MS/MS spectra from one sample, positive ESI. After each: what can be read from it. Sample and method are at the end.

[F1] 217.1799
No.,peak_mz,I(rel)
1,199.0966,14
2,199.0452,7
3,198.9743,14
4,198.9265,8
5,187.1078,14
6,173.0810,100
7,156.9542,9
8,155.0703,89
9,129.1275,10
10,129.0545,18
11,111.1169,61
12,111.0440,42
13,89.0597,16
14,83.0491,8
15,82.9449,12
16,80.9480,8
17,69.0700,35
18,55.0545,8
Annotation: Ion C12H25O3+, likely [M+H]+ of C12H24O3; structure open. Observed at 278 s.

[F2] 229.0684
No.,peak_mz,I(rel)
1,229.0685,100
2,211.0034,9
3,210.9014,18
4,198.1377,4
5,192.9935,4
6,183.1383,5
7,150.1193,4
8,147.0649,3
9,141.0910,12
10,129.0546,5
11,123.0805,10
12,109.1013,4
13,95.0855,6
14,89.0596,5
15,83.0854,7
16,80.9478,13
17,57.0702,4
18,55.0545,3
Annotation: Ion formula probably C8H14NaO6+. Observed at 265 s.

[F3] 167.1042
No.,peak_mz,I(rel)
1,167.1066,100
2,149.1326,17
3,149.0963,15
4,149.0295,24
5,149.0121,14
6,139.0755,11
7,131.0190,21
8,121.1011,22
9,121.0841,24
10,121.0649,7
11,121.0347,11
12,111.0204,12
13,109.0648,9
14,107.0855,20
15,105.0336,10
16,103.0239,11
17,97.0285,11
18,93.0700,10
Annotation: Low-mass fragments fit 121.0649 C8H9O+, 109.0648 C7H9O+, 93.0700 C7H9+. Observed at 289 s.

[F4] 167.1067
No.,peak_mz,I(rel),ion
1,167.1067,100,precursor
2,149.1328,17,
3,149.0963,24,C10H13O+ (H2O lost)
4,149.0294,28,
5,149.0122,15,
6,139.0755,19,C8H11O2+ (C2H4 lost)
7,131.0190,28,
8,125.0963,9,C8H13O+ (C2H2O lost)
9,121.1013,26,C9H13+ (CH2O2 lost)
10,121.0346,14,
11,111.0206,12,
12,109.1012,8,C8H13+ (C2H2O2 lost)
13,109.0650,10,C7H9O+ (C3H6O lost)
14,107.0856,24,C8H11+ (C2H4O2 lost)
15,105.0336,9,C7H5O+ (C3H10O lost)
16,103.0240,8,
17,97.0284,9,C5H5O2+ (C5H10 lost)
18,93.0699,14,C7H9+ (C3H6O2 lost)
Annotation: Ion C10H15O2+, likely [M+H]+ of C10H14O2; structure open. Observed at 228 s.

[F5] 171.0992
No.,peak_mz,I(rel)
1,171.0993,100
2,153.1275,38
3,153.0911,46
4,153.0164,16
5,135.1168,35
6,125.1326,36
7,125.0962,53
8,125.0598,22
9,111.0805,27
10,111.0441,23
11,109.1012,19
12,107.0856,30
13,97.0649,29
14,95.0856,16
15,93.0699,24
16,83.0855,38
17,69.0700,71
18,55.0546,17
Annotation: Low-mass fragments fit 125.0598 C7H9O2+, 111.0441 C6H7O2+, 97.0649 C6H9O+. Observed at 291 s.

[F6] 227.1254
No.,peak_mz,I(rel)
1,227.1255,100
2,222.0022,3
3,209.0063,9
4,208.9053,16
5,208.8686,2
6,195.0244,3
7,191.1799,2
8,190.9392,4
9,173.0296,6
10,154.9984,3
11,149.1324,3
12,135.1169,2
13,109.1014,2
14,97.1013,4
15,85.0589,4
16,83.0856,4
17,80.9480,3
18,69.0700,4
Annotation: Ion formula probably C10H20NaO4+. A better scan would help confirm this. Observed at 283 s.

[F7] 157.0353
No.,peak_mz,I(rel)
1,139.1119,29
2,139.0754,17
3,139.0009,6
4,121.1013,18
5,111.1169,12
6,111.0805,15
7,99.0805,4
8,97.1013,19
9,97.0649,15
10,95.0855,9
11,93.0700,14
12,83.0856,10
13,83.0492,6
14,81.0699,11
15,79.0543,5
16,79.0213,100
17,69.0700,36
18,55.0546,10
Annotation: Ion formula probably C4H13O2S2+. Some main peaks are unassigned, so the spectrum may be mixed. Observed at 302 s.

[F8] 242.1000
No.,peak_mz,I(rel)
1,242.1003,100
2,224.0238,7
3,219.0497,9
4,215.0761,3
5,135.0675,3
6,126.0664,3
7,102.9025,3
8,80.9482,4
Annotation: Ion formula C9H17NNaO5+; adduct and structure open. This ion alone may not settle the call. Observed at 235 s.

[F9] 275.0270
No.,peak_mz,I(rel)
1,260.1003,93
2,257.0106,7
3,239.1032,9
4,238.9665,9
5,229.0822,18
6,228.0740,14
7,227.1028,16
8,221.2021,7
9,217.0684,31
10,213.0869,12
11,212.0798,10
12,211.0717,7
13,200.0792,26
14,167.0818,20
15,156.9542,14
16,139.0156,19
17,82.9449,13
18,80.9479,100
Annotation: Unknown. Observed at 228 s.

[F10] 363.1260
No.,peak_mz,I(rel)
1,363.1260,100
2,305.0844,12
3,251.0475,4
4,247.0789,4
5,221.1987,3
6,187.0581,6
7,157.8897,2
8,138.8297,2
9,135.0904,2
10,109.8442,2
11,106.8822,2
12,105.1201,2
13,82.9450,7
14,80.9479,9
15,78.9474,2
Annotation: Ion formula probably C13H24NaO10+. A better scan would help confirm this. Observed at 250 s.

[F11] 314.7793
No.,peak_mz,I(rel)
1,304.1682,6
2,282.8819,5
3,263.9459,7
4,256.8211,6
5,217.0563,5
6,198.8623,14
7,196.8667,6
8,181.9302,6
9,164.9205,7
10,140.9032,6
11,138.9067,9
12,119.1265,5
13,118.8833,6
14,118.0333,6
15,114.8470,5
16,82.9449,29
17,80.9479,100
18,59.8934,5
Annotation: Reads as inorganic or metal-containing ion. Observed at 236 s.

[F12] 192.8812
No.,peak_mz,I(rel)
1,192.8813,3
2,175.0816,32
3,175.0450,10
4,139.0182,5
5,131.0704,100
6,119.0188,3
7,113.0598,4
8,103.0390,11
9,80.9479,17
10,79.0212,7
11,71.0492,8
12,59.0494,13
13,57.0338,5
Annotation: No confident match or formula. Observed at 252 s.

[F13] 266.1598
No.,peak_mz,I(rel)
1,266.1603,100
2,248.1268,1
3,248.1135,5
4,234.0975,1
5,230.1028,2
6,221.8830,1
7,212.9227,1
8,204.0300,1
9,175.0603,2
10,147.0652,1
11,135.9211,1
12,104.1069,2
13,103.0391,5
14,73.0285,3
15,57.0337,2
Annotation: Losses from the precursor: C6H10O5 to 104.1069. Low-mass fragments fit 147.0652 C6H11O4+, 104.1069 C5H14NO+, 103.0391 C4H7O3+, 73.0285 C3H5O2+, 57.0337 C3H5O+. Observed at 289 s.

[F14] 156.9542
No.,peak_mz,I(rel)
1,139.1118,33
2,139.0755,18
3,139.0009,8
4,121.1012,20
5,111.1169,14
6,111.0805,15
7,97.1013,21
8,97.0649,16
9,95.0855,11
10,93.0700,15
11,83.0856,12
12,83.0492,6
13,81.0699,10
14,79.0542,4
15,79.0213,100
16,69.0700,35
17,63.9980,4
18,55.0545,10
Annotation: Unknown. Observed at 230 s.

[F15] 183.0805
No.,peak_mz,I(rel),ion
1,183.0808,40,precursor
2,165.1275,6,
3,165.0913,9,
4,165.0071,4,
5,147.1169,6,
6,137.1325,7,
7,137.0963,7,
8,123.1168,9,
9,123.0806,8,
10,121.1012,4,
11,109.1013,9,
12,105.0336,100,C7H5O+ (C6H6 lost)
13,99.0441,5,
14,98.9844,9,
15,95.0856,10,
16,95.0493,4,C6H7O+ (C7H4 lost)
17,81.0701,7,
18,79.0213,10,
Annotation: Ion C13H11O+, likely [M+H]+ of C13H10O; structure open. Likely class: Benzene and substituted derivatives. Observed at 303 s.
Structure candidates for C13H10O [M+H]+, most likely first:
Benzophenone, O=C(c1ccccc1)c1ccccc1 (42%)
1-phenylhepta-3,5-diyn-1-one, CC#CC#CCC(=O)c1ccccc1 (4%)
something else (54%)

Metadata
Listed for the study as a whole: Synechococcus, environmental samples
MS platform: Q Exactive HF
Study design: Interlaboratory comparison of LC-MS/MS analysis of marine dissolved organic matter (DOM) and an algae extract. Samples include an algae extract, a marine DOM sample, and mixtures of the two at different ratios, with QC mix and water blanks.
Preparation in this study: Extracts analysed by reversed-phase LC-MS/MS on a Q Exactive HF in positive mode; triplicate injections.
Sample metadata: method: positive mode LC-MS/MS, Q Exactive HF; material: marine dissolved organic matter
Data set: DOM Interlab-LCMS 2021 - Lab24
Repository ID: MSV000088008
